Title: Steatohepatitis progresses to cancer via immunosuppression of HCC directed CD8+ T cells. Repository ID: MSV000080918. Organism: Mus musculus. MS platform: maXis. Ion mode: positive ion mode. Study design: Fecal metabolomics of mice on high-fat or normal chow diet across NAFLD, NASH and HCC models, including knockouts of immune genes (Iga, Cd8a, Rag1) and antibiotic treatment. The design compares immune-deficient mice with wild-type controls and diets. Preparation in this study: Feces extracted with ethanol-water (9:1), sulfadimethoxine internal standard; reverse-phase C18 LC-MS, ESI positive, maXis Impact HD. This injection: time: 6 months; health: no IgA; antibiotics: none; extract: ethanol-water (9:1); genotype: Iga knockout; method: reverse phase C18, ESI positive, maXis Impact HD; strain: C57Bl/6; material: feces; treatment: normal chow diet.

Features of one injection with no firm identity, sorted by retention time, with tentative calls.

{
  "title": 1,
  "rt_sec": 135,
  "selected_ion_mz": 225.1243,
  "data": [[86.0947, 37], [108.0452, 25, "C6H6NO+"], [122.0221, 96], [134.0961, 50, "C9H12N+"], [136.1120, 307, "C9H14N+"], [140.0336, 66, "C6H6NO3+"], [152.0327, 106], [153.1426, 36], [155.0243, 35], [162.0931, 45], [164.1074, 40, "C10H14NO+"], [170.7924, 45], [179.1487, 28], [181.1327, 178, "C10H17N2O+"], [185.1102, 32], [189.1048, 64], [194.0463, 33], [202.1221, 38], [206.1156, 26], [207.0829, 26], [208.0975, 61, "C11H14NO3+"], [225.1243, 999, "C11H17N2O3+ precursor"]]
}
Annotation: Tentative composition C11H17N2O3+. Estimated probability 0.83.

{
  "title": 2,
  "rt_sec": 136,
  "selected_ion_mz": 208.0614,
  "data": [[81.0313, 47], [94.0266, 44], [116.0498, 44, "C8H6N+"], [132.0784, 43], [134.0599, 79, "C8H8NO+"], [137.1084, 50], [144.0400, 57], [154.0391, 49], [161.1335, 77], [162.0554, 999, "C9H8NO2+"], [164.0399, 47], [172.1099, 80], [178.1025, 44], [179.1189, 54], [180.9636, 73], [182.0461, 47], [184.1421, 249], [185.1431, 56], [186.1290, 46], [190.0553, 106], [192.2045, 64], [193.7921, 50]]
}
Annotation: Likely formula C10H9NO4 ([M+H]+, ion C10H10NO4+). Estimated probability 0.75.

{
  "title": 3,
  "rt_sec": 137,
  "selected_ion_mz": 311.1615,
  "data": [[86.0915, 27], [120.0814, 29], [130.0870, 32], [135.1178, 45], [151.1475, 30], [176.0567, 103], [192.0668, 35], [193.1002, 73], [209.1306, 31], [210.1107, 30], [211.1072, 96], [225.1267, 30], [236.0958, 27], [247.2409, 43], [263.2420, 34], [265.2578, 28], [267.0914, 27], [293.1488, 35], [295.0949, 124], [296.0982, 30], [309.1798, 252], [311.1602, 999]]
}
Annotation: Neutral losses: H2O to 293.1488. Low-mass fragments fit 151.1475 C11H19+. No formula scored well. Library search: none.

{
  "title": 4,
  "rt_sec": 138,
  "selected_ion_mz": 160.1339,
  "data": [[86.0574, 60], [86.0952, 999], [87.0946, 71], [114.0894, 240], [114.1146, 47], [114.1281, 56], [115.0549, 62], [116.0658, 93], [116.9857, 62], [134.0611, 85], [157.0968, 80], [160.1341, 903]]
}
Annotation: Ion formula C8H18NO2+; adduct and structure open. This scan alone may not settle the call.

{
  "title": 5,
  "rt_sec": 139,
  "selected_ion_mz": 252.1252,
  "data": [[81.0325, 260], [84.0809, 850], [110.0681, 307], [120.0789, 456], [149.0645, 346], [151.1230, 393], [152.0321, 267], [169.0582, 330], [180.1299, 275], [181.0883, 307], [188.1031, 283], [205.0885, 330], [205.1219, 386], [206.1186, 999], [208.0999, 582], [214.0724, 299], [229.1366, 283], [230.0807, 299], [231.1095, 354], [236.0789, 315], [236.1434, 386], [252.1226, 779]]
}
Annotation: Tentative composition C13H18NO4+. This scan alone may not settle the call.

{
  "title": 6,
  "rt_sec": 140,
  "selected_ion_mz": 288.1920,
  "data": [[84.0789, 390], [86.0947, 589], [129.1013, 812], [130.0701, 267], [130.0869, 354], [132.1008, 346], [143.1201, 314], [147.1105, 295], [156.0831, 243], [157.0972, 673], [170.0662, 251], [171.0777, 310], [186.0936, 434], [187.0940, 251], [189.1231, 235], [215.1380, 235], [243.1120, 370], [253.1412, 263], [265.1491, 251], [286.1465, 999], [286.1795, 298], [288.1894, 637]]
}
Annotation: Low-mass fragments fit 157.0972 C7H13N2O2+. No formula scored well. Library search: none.

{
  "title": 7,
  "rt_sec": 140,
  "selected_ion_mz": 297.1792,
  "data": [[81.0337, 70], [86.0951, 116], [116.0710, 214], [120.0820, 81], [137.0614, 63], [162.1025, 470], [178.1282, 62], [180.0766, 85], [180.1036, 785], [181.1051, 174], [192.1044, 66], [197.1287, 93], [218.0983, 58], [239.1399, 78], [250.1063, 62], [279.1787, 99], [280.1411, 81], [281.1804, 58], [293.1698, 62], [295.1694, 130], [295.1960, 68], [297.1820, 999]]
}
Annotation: Low-mass fragments fit 162.1025 C9H12N3+, 116.0710 C5H10NO2+, 81.0337 C5H5O+. No formula scored well. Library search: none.

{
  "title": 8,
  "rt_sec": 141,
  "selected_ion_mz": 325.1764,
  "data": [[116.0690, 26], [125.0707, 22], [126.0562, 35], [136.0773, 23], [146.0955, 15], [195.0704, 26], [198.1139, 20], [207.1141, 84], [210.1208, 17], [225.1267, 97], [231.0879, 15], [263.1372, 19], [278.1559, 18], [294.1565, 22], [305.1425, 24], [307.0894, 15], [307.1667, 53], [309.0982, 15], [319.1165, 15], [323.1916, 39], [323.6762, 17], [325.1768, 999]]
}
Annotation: Tentative composition C16H25N2O5+. This scan alone may not settle the call.

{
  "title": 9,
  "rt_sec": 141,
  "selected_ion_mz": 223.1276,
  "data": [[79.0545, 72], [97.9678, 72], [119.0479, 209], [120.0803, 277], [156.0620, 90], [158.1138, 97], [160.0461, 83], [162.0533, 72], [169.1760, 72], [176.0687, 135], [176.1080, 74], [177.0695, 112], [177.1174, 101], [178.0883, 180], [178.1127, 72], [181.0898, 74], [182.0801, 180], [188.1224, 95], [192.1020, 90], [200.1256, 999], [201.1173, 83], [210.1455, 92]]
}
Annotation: Low-mass fragments fit 120.0803 C8H10N+, 79.0545 C6H7+. Often a marker: 120.0803 (phenylalanine immonium); isomers are possible. No formula scored well. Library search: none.

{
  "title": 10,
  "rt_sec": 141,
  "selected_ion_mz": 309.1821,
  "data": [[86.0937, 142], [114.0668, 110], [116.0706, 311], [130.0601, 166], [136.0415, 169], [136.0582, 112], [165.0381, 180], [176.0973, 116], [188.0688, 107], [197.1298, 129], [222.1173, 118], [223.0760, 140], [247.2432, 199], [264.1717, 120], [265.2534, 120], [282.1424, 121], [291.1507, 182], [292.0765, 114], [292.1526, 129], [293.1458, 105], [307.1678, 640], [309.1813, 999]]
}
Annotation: Tentative composition C16H25N2O4+.

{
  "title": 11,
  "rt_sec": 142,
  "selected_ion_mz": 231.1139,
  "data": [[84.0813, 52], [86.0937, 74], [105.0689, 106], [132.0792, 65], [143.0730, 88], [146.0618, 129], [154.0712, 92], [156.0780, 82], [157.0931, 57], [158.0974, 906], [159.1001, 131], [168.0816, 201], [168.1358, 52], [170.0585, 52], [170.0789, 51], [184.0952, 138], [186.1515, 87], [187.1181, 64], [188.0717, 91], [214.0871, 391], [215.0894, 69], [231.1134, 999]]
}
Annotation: Ion formula C13H15N2O2+; adduct and structure open.

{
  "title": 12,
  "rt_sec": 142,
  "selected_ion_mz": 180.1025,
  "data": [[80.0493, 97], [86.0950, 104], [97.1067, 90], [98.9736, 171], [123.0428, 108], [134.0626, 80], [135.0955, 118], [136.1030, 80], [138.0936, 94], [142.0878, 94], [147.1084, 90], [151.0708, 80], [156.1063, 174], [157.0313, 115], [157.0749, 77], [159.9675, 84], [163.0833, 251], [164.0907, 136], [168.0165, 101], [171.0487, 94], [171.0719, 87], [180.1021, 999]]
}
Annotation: Likely formula C10H13NO2 ([M+H]+, ion C10H14NO2+).

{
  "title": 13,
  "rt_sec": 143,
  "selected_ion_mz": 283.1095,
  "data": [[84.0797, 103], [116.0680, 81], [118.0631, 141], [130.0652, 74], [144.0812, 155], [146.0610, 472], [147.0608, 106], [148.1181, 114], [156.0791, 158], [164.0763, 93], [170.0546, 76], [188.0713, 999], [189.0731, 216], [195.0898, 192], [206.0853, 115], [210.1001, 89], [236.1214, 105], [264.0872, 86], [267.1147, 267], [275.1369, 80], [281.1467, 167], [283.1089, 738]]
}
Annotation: Tentative composition C16H15N2O3+. This scan alone may not settle the call.

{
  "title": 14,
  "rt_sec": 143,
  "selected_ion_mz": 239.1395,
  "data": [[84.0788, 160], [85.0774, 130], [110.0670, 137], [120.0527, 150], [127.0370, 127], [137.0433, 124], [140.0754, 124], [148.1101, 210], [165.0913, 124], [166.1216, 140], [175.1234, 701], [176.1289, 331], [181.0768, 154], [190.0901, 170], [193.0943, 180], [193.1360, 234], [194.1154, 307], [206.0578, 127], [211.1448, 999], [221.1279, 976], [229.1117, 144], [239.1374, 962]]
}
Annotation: Ion formula C12H19N2O3+; adduct and structure open.

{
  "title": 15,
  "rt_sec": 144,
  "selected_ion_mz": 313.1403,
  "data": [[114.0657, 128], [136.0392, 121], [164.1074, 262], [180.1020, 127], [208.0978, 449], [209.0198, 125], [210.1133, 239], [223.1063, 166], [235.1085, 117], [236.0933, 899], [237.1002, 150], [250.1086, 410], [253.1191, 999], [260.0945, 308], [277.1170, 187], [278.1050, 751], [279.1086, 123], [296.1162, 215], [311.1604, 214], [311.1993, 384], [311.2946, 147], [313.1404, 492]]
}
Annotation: Tentative composition C14H21N2O6+. This scan alone may not settle the call.

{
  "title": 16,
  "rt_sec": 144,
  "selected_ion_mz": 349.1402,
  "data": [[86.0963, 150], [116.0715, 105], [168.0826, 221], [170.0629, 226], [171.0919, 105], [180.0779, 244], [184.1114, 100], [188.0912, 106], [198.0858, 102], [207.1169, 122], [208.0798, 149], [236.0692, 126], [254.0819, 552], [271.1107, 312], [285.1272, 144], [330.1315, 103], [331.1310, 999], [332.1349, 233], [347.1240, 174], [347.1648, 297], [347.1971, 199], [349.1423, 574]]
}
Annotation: Low-mass fragments fit 171.0919 C11H11N2+, 86.0963 C5H12N+. Often a marker: 86.0963 (leucine or isoleucine immonium); isomers are possible. No formula scored well. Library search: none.

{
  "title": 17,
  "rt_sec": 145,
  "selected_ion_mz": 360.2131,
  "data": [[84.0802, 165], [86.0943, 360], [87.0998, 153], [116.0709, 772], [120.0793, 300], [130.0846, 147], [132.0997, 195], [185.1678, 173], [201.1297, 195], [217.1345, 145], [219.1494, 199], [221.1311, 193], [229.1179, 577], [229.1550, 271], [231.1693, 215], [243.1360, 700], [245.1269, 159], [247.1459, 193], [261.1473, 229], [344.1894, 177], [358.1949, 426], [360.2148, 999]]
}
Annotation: Neutral losses: C5H7NO3 to 231.1693. Low-mass fragments fit 116.0709 C5H10NO2+, 84.0802 C5H10N+. Often a marker: 84.0802 (lysine or pipecolate immonium); isomers are possible. No formula scored well. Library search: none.

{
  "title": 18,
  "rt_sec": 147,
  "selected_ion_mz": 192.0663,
  "data": [[128.0499, 112, "C9H6N+"], [132.0434, 36], [146.0601, 999, "C9H8NO+"], [147.0622, 85], [174.0557, 250], [175.0593, 26], [192.0661, 491, "C10H10NO3+ precursor"]]
}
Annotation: [M+H]+ of C10H9NO3, probably (2-oxo-2,3-dihydro-1H-indol-3-yl)acetic acid, O=C(O)CC1C(O)=Nc2ccccc21. Likely class: Indoles and derivatives. Estimated probability 0.78.
Ranked candidates for C10H9NO3 [M+H]+: (2-oxo-2,3-dihydro-1H-indol-3-yl)acetic acid, O=C(O)CC1C(O)=Nc2ccccc21 78%; 4-hydroxy-1,2-dihydroquinoline-2-carboxylic acid, O=C(O)C1C=C(O)c2ccccc2N1 3%; not listed 19%

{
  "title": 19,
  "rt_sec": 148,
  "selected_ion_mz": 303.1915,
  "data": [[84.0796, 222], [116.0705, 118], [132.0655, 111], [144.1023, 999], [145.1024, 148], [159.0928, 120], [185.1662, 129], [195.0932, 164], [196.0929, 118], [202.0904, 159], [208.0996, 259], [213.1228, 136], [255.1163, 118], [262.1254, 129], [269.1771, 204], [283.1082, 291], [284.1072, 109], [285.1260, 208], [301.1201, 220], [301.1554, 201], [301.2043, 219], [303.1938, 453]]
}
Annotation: Low-mass fragments fit 144.1023 C7H14NO2+, 132.0655 C5H10NO3+, 116.0705 C5H10NO2+. No formula scored well. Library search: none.

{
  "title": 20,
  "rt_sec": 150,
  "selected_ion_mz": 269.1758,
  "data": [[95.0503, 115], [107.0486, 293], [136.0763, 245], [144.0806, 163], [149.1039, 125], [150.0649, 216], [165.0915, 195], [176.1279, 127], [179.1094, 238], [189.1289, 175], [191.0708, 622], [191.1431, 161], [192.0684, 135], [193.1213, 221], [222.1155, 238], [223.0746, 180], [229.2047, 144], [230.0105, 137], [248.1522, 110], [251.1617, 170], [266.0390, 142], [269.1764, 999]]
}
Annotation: Low-mass fragments fit 165.0915 C10H13O2+, 144.0806 C10H10N+. No formula scored well. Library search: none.

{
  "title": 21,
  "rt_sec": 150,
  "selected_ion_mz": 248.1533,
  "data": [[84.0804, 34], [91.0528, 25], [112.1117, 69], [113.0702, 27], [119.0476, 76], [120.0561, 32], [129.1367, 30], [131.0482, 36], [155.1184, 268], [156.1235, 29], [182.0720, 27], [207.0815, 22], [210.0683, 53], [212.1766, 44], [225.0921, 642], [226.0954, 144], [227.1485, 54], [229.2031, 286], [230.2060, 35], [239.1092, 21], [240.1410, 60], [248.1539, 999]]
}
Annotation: Low-mass fragments fit 155.1184 C8H15N2O+, 112.1117 C7H14N+, 84.0804 C5H10N+. No formula scored well. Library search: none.

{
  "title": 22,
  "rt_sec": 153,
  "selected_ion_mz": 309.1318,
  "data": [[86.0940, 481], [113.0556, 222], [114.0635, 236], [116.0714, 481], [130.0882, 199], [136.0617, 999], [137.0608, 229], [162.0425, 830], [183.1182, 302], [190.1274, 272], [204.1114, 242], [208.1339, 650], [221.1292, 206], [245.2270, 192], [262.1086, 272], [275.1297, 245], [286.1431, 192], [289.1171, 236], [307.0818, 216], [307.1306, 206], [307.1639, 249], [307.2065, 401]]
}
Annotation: Ion formula C12H17N6O4+; adduct and structure open. This scan alone may not settle the call.
